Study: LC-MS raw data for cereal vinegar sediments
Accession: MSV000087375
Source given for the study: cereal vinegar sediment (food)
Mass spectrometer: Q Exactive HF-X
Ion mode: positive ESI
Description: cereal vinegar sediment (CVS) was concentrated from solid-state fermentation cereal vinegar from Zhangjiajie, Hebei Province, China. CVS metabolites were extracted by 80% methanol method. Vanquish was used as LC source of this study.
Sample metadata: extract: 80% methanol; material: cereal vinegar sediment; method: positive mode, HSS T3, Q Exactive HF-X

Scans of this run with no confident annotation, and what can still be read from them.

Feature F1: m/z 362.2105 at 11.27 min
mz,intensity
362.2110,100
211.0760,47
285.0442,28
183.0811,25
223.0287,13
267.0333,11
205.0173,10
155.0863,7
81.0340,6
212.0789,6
Fragments with one fitting formula: 155.0863 C12H11+, 81.0340 C5H5O+.

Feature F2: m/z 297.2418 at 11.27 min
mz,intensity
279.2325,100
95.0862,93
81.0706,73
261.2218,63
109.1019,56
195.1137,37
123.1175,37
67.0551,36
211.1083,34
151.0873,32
Losses from the precursor: H2O to 279.2325, 2 H2O to 261.2218. Fragments with one fitting formula: 123.1175 C9H15+, 109.1019 C8H13+, 95.0862 C7H11+, 81.0706 C6H9+, 67.0551 C5H7+.

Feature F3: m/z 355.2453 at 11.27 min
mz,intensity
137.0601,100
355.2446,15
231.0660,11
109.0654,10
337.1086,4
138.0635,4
Fragments with one fitting formula: 109.0654 C7H9O+.

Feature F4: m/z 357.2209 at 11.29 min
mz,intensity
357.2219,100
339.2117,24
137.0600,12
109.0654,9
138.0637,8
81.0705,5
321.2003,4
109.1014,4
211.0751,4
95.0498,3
Ranked ion formulas (unconfirmed): C18H33N2O3S+, score 0.11. Losses from the precursor: H2O to 339.2117, 2 H2O to 321.2003. Fragments with one fitting formula: 109.1014 C8H13+, 109.0654 C7H9O+, 95.0498 C6H7O+, 81.0705 C6H9+.

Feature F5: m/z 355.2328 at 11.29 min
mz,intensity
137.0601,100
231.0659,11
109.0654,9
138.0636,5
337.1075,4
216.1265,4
Ranked ion formulas (unconfirmed): C16H35O8+, score 0.83. If right, neutral C16H34O8, [M+H]+. Under C16H35O8+: assigned ions: 137.0601 C8H9O2+, 109.0654 C7H9O+.

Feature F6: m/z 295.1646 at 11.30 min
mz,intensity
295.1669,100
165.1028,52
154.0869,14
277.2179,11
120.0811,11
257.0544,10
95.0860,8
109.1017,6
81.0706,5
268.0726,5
Ion formula probably C15H23N2O4+. Another ion of the same compound would help confirm this.
Peak formulas, by exact mass: 81.0706 C6H9+; 95.0860 C7H11+; 109.1017 C8H13+; 120.0811 C8H10N+; 154.0869 C8H12NO2+; 165.1028 C9H13N2O+; 295.1669 C15H23N2O4+ (precursor)

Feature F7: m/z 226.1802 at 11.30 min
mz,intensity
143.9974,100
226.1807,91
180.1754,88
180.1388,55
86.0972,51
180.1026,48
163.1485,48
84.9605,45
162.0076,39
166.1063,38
Ion formula probably C13H24NO2+.
Peak formulas, by exact mass: 86.0972 C5H12N+; 163.1485 C12H19+; 180.1388 C11H18NO+; 180.1754 C12H22N+; 226.1807 C13H24NO2+ (precursor)

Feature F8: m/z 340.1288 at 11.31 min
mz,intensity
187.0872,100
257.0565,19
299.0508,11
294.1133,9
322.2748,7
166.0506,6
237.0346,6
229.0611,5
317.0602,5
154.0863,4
Ranked ion formulas (unconfirmed): C18H18N3O4+, score 0.67. If right, neutral C18H17N3O4, [M+H]+. Under C18H18N3O4+: main product ions: 257.0565 C13H9N2O4+, 229.0611 C12H9N2O3+, 187.0872 C11H11N2O+, 166.0506 C8H8NO3+.

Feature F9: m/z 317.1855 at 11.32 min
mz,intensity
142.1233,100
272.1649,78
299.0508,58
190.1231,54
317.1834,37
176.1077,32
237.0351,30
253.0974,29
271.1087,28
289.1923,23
Losses from the precursor: CO to 289.1923, CH3NO to 272.1649. Fragments with one fitting formula: 142.1233 C8H16NO+.

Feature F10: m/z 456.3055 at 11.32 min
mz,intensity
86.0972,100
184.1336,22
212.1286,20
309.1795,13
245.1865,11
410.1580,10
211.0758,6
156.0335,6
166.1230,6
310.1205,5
C23H42N3O6+; most likely C23H41N3O6 as [M+H]+. No structure assigned. Another ion of the same compound would help confirm this.
Peak formulas, by exact mass: 86.0972 C5H12N+; 166.1230 C10H16NO+; 184.1336 C10H18NO2+; 211.0758 C14H11O2+; 212.1286 C11H18NO3+; 245.1865 C12H25N2O3+

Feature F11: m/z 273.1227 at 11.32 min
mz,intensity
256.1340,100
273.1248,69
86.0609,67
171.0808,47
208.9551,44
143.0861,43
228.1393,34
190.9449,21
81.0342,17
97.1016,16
Ion formula probably C15H17N2O3+. This scan alone may not settle the call.
Peak formulas, by exact mass: 81.0342 C5H5O+; 86.0609 C4H8NO+; 97.1016 C7H13+; 143.0861 C11H11+; 171.0808 C12H11O+; 273.1248 C15H17N2O3+ (precursor)

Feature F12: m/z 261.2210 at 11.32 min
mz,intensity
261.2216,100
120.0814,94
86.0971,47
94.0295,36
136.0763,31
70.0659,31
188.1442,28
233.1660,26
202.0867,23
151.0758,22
Unassigned.

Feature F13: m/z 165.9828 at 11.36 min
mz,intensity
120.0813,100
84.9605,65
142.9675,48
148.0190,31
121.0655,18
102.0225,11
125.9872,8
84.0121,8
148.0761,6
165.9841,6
No annotation.

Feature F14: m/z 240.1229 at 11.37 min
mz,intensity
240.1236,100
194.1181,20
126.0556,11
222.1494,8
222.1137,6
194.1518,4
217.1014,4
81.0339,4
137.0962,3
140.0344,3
C12H18NO4+; most likely C12H17NO4 as [M+H]+. No structure assigned.
Peak formulas, by exact mass: 81.0339 C5H5O+; 126.0556 C6H8NO2+; 137.0962 C9H13O+; 140.0344 C6H6NO3+; 194.1181 C11H16NO2+; 222.1137 C12H16NO3+; 240.1236 C12H18NO4+ (precursor)

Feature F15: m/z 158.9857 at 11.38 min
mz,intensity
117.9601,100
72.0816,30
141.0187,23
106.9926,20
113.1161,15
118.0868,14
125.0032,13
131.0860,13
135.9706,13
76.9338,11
No confident match or formula.

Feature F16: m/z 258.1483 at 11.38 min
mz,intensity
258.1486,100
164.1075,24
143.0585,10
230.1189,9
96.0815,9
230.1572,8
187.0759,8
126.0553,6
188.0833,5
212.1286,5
Ion formula probably C16H20NO2+.
Peak formulas, by exact mass: 96.0815 C6H10N+; 126.0553 C6H8NO2+; 164.1075 C10H14NO+; 187.0759 C12H11O2+; 188.0833 C12H12O2+•; 230.1189 C14H16NO2+; 258.1486 C16H20NO2+ (precursor)

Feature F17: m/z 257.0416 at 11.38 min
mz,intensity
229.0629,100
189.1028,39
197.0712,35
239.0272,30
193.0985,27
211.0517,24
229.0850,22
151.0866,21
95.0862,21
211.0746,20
Ion formula probably C12H10NaO5+. Another ion of the same compound would help confirm this.

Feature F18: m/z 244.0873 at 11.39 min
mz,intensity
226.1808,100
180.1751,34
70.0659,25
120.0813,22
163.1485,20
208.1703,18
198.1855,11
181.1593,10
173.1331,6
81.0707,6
Fragments with one fitting formula: 81.0707 C6H9+, 70.0659 C4H8N+.

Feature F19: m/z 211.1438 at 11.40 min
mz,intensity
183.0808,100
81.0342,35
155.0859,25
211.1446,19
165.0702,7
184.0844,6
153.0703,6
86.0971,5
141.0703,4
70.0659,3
C11H19N2O2+; most likely C11H18N2O2 as [M+H]+. No structure assigned. Much of the strong signal is not assigned to this ion.

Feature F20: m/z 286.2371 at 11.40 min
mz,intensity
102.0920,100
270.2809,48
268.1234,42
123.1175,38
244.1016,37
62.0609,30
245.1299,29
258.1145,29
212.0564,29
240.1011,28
Ion formula probably C16H32NO3+.

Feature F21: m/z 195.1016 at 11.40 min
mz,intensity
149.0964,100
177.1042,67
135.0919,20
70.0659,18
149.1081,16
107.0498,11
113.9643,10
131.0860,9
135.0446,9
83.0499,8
Losses from the precursor: CH2O2 to 149.0964. Fragments with one fitting formula: 149.1081 C9H13N2+, 149.0964 C10H13O+, 135.0919 C8H11N2+, 131.0860 C10H11+, 107.0498 C7H7O+, 83.0499 C5H7O+, 70.0659 C4H8N+.

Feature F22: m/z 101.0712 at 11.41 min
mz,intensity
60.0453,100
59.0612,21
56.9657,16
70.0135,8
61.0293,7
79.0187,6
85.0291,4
Ion formula probably C4H9N2O+.
Peak formulas, by exact mass: 59.0612 C2H7N2+; 60.0453 C2H6NO+

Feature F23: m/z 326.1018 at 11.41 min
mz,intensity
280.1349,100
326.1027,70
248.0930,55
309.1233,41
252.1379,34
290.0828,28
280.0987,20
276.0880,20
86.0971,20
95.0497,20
Losses from the precursor: 2 H2O to 290.0828, CH2O2 to 280.0987. Fragments with one fitting formula: 95.0497 C6H7O+, 86.0971 C5H12N+.

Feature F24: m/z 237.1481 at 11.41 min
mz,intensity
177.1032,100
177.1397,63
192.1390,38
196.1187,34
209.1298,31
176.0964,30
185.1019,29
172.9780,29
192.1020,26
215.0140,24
Not annotated.

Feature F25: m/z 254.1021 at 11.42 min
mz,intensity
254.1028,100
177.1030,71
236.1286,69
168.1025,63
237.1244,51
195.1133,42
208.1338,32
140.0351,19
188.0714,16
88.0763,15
Ion formula probably C12H16NO5+. Another ion of the same compound would help confirm this.

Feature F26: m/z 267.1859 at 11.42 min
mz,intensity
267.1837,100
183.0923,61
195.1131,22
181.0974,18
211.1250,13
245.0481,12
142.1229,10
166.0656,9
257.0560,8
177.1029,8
Losses from the precursor: C4H8 to 211.1250.

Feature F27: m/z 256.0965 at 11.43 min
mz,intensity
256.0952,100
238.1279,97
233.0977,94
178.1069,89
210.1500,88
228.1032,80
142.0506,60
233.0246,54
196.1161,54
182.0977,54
Ion formula probably C15H14NO3+.

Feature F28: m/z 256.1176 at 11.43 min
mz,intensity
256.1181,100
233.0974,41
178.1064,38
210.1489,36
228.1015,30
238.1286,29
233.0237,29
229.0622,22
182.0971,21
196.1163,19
Ion formula probably C12H18NO5+. Another ion of the same compound would help confirm this.

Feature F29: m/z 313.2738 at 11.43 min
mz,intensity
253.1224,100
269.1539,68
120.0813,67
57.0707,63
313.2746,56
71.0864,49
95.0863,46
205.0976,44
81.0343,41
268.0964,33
Fragments with one fitting formula: 95.0863 C7H11+, 81.0343 C5H5O+, 71.0864 C5H11+.

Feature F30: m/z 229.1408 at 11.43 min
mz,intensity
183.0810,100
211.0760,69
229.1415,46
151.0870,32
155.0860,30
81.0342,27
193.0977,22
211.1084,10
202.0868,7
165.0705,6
No confident match or formula.

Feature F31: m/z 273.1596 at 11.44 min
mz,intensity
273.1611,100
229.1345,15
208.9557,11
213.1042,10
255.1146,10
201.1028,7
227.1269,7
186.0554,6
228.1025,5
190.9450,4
Ion formula probably C16H21N2O2+.
Peak formulas, by exact mass: 186.0554 C11H8NO2+; 201.1028 C12H13N2O+; 228.1025 C14H14NO2+; 229.1345 C14H17N2O+; 273.1611 C16H21N2O2+ (precursor)

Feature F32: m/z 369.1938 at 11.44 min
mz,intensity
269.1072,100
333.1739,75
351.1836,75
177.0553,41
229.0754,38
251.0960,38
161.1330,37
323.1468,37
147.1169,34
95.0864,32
Losses from the precursor: 2 H2O to 333.1739. Fragments with one fitting formula: 161.1330 C12H17+, 95.0864 C7H11+.

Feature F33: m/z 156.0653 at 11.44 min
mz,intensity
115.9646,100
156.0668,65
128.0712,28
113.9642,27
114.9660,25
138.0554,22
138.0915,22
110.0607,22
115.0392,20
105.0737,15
Ion formula probably C7H10NO3+. The call may need more than this one scan.

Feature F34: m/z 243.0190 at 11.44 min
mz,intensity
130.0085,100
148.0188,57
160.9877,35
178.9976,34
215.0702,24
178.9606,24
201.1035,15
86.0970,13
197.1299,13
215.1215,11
No annotation.
